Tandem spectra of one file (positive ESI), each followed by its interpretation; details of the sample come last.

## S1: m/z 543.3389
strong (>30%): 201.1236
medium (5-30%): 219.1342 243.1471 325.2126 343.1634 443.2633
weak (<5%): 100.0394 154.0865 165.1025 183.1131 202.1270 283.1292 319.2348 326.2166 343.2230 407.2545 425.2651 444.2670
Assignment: Ion formula probably C26H47N4O8+. Retention time: 3.6 min.
Fragment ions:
219.1342: C9H19N2O4+
283.1292: C13H19N2O5+
325.2126: C17H29N2O4+
343.1634: C16H25NO7+•
343.2230: C17H31N2O5+
425.2651: C22H37N2O6+ loss of C4H10N2O2

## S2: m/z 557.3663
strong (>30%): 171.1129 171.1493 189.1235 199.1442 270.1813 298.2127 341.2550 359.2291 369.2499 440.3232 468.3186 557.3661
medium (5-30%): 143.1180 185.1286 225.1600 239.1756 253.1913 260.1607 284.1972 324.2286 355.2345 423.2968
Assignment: C26H49N6O7+; most likely C26H48N6O7 as [M+H]+. No structure assigned. Retention time: 3.6 min.
Fragment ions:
143.1180: C7H15N2O+
171.1129: C8H15N2O2+
171.1493: C9H19N2O+
185.1286: C9H17N2O2+
189.1235: C8H17N2O3+
199.1442: C10H19N2O2+
225.1600: C12H21N2O2+
239.1756: C13H23N2O2+
253.1913: C14H25N2O2+
260.1607: C11H22N3O4+
270.1813: C13H24N3O3+
284.1972: C14H26N3O3+
298.2127: C15H28N3O3+
324.2286: C17H30N3O3+
341.2550: C17H33N4O3+
355.2345: C17H31N4O4+
359.2291: C16H31N4O5+ loss of C10H18N2O2
369.2499: C18H33N4O4+ loss of C8H16N2O3
423.2968: C22H39N4O4+ loss of C4H10N2O3
440.3232: C22H42N5O4+ loss of C4H7NO3
468.3186: C23H42N5O5+ loss of C3H7NO2
557.3661: precursor

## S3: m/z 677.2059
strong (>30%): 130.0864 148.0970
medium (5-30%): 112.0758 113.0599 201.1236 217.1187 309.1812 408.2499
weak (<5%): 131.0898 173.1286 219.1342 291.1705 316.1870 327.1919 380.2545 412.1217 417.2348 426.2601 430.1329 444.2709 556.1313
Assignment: Small ions: 148.0970 C6H14NO3+, 130.0864 C6H12NO2+, 113.0599 C6H9O2+, 112.0758 C6H10NO+. Retention time: 3.7 min.

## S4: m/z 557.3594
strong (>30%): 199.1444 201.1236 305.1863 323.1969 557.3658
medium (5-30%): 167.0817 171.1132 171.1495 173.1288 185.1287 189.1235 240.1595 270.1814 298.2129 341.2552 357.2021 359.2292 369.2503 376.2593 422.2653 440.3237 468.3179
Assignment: Formula candidates: C32H49N2O6+ (score 0.21, explains 100%). Small ions: 171.1495 C9H19N2O+. Retention time: 3.7 min.

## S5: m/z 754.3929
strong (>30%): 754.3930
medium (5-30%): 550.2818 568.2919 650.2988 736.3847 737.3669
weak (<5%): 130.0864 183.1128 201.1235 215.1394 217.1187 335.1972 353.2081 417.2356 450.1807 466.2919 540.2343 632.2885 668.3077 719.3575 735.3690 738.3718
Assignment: Mass differences fit NH3 to 737.3669, H2O to 736.3847, H2O + NH3 to 719.3575. Small ions: 130.0864 C6H12NO2+. Retention time: 3.7 min.

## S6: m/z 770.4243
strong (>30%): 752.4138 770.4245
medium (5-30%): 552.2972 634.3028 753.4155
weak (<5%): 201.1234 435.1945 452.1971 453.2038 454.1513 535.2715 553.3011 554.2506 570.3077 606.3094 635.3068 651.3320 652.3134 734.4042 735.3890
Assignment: Ion formula probably C44H61NNaO9+. Retention time: 3.9 min.
Fragment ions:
452.1971: C28H29NaO4+•
454.1513: C24H24NO8+
552.2972: C32H42NO7+
634.3028: C36H44NO9+ loss of C8H17Na
752.4138: C44H59NNaO8+ loss of H2O
770.4245: precursor

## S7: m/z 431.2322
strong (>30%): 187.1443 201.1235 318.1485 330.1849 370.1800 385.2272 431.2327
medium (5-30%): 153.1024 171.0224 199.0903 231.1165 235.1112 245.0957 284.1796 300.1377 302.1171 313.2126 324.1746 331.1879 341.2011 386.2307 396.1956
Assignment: Formula candidates: C19H35N4O5S+ (score 0.41, explains 97%). Mass differences fit H2O + NH3 to 396.1956, CH2O2 to 385.2272. Small ions: 153.1024 C8H13N2O+. Retention time: 3.9 min.

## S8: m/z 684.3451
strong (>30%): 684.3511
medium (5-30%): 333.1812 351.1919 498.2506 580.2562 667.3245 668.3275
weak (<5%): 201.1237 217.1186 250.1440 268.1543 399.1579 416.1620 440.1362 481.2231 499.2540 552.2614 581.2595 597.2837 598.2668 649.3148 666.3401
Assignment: Ion formula probably C37H46N7O6+. Retention time: 3.9 min.
Fragment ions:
250.1440: C14H20NO3+
440.1362: C24H18N5O4+
481.2231: C29H29N4O3+
498.2506: C29H32N5O3+ loss of C8H14N2O3
552.2614: C32H34N5O4+ loss of C5H12N2O2
580.2562: C33H34N5O5+ loss of C4H12N2O
597.2837: C33H37N6O5+ loss of C4H9NO
598.2668: C33H36N5O6+ loss of C4H10N2
649.3148: C37H41N6O5+ loss of H2O + NH3
666.3401: C37H44N7O5+ loss of H2O
667.3245: C37H43N6O6+ loss of NH3
684.3511: precursor

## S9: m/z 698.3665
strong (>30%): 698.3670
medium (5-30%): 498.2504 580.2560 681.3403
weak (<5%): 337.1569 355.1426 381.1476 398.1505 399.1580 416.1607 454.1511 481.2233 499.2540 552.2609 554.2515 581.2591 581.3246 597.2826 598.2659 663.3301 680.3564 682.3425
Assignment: Formula candidates: C37H52N3O10+ (score 0.23, explains 92%). Mass differences fit NH3 to 681.3403, H2O to 680.3564. Retention time: 4.0 min.

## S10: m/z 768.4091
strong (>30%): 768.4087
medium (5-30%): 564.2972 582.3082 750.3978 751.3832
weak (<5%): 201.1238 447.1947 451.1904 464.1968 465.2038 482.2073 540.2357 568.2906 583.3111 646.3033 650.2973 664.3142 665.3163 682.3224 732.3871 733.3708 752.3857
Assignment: Mass differences fit NH3 to 751.3832, H2O to 750.3978, H2O + NH3 to 733.3708. Retention time: 4.0 min.

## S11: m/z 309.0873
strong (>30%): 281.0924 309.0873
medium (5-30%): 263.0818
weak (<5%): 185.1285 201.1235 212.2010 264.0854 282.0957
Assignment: [M+H]+ of C17H12N2O4, probably Flazin, O=C(O)c1cc2c([nH]c3ccccc32)c(-c2ccc(CO)o2)n1. Retention time: 4.0 min.
Ranked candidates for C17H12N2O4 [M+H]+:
Flazin, O=C(O)c1cc2c([nH]c3ccccc32)c(-c2ccc(CO)o2)n1 (0.76)
other (0.24)
Fragment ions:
263.0818: C16H11N2O2+ loss of CH2O2
281.0924: C16H13N2O3+ loss of CO
309.0873: precursor

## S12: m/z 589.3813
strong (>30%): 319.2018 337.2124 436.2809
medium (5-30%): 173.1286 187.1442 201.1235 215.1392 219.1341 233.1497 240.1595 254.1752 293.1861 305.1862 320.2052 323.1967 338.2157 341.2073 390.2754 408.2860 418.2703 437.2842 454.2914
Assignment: Formula candidates: C28H53N4O9+ (score 0.11, explains 100%). Small ions: 173.1286 C8H17N2O2+. Retention time: 4.0 min.

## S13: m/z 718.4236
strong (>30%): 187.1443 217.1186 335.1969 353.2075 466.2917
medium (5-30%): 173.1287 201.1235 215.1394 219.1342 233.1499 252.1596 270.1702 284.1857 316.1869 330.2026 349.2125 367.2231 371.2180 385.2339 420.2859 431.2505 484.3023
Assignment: Not annotated. Retention time: 4.1 min.

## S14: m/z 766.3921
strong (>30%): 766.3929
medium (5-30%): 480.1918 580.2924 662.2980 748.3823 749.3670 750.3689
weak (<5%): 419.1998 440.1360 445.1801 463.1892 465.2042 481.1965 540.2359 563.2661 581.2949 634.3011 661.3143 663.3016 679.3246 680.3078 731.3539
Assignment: Mass differences fit NH3 to 749.3670, H2O to 748.3823. Retention time: 4.1 min.

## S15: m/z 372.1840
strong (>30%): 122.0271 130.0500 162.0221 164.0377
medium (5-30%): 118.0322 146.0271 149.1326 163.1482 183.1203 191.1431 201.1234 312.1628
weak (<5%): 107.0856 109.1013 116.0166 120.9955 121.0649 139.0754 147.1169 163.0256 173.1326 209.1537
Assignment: C18H30NO5S+; most likely C18H29NO5S as [M+H]+. No structure assigned. Class: Carboxylic acids and derivatives. Retention time: 4.2 min.
Fragment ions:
109.1013: C8H13+
118.0322: C4H8NOS+
122.0271: C3H8NO2S+
130.0500: C5H8NO3+
139.0754: C8H11O2+
146.0271: C5H8NO2S+
147.1169: C11H15+
149.1326: C11H17+
162.0221: C5H8NO3S+
163.1482: C12H19+
164.0377: C5H10NO3S+
173.1326: C13H17+ loss of C5H13NO5S
183.1203: C11H19S+ loss of C7H11NO5
191.1431: C13H19O+ loss of C5H11NO4S
312.1628: C16H26NO3S+ loss of C2H4O2

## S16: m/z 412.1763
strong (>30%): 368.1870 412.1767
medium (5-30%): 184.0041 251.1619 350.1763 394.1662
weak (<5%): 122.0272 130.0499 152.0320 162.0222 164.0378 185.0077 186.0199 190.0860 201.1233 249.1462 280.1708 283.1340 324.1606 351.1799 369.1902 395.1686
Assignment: C18H31NNaO6S+; most likely C18H31NO6S as [M+Na]+. No structure assigned. Class: Carboxylic acids and derivatives. This ion alone may not settle the call. Retention time: 4.3 min.
Fragment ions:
122.0272: C3H8NO2S+
130.0499: C5H8NO3+
152.0320: C5H7NNaO3+
162.0222: C5H8NO3S+
184.0041: C5H7NNaO3S+
186.0199: C5H9NNaO3S+
251.1619: C13H24NaO3+ loss of C5H7NO3S
283.1340: C13H24NaO3S+ loss of C5H7NO3
350.1763: C17H29NNaO3S+ loss of CH2O3
368.1870: C17H31NNaO4S+ loss of CO2
394.1662: C18H29NNaO5S+ loss of H2O
412.1767: precursor

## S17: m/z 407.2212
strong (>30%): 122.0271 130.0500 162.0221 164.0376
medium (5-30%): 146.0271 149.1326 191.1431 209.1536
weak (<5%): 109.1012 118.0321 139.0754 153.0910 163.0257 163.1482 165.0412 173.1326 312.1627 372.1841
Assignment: Ion formula probably C18H35N2O6S+. Retention time: 4.3 min.
Fragment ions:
122.0271: C3H8NO2S+
130.0500: C5H8NO3+
139.0754: C8H11O2+
146.0271: C5H8NO2S+
149.1326: C11H17+
162.0221: C5H8NO3S+
164.0376: C5H10NO3S+
191.1431: C13H19O+
209.1536: C13H21O2+ loss of C5H14N2O4S

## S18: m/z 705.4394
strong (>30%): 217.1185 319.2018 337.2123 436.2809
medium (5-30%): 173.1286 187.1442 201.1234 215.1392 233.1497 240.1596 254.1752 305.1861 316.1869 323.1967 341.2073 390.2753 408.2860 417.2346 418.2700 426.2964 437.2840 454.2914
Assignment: No confident match or formula. Retention time: 4.4 min.

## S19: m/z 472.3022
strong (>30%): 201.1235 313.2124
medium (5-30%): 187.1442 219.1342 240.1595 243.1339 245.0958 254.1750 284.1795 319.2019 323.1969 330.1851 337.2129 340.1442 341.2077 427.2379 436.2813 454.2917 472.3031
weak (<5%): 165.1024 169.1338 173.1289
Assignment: Ion formula probably C23H42N3O7+. Retention time: 4.5 min.
Fragment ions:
165.1024: C9H13N2O+
169.1338: C9H17N2O+
173.1289: C8H17N2O2+
187.1442: C9H19N2O2+
219.1342: C9H19N2O4+
240.1595: C13H22NO3+
243.1339: C11H19N2O4+
245.0958: C18H13O+
254.1750: C14H24NO3+
313.2124: C16H29N2O4+ loss of C7H13NO3
323.1969: C17H27N2O4+ loss of C6H15NO3
337.2129: C18H29N2O4+ loss of C5H13NO3
341.2077: C17H29N2O5+ loss of C6H13NO2
436.2813: C23H38N3O5+ loss of 2 H2O
454.2917: C23H40N3O6+ loss of H2O
472.3031: precursor

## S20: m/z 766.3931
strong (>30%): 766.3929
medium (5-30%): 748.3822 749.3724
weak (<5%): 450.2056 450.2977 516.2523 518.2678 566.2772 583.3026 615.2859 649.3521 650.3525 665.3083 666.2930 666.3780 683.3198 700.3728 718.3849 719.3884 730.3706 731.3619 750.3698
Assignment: Mass differences fit H2O to 748.3822, 2 H2O to 730.3706. Retention time: 4.5 min.

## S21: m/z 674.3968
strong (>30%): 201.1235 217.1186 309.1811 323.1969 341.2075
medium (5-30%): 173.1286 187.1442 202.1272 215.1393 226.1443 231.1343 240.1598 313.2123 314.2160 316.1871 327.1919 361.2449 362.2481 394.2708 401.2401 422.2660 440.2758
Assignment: Ion formula probably C31H56N5O11+. Retention time: 4.5 min.
Fragment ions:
173.1286: C8H17N2O2+
187.1442: C9H19N2O2+
215.1393: C10H19N2O3+
217.1186: C9H17N2O4+
226.1443: C12H20NO3+
231.1343: C10H19N2O4+
240.1598: C13H22NO3+
309.1811: C16H25N2O4+
313.2123: C16H29N2O4+
316.1871: C14H26N3O5+
323.1969: C17H27N2O4+
327.1919: C16H27N2O5+
341.2075: C17H29N2O5+
361.2449: C16H33N4O5+
394.2708: C21H36N3O4+
422.2660: C22H36N3O5+
440.2758: C22H38N3O6+

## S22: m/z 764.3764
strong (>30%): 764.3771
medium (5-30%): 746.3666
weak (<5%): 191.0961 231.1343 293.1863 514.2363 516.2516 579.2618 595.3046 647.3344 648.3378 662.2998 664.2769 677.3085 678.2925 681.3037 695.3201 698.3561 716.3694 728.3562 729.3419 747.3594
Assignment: Mass differences fit H2O to 746.3666, H2O + NH3 to 729.3419, 2 H2O to 728.3562. Retention time: 4.5 min.

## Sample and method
Sample origin: Streptomyces sp.
Acquired on: Q Exactive
Preparation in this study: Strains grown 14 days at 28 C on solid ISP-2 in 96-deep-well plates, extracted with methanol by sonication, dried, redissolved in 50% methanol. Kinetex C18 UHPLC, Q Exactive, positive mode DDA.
Extract: methanol
Method: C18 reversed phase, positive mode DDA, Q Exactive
Material: culture extract
Medium: ISP-2 agar
Time: 14 days
Data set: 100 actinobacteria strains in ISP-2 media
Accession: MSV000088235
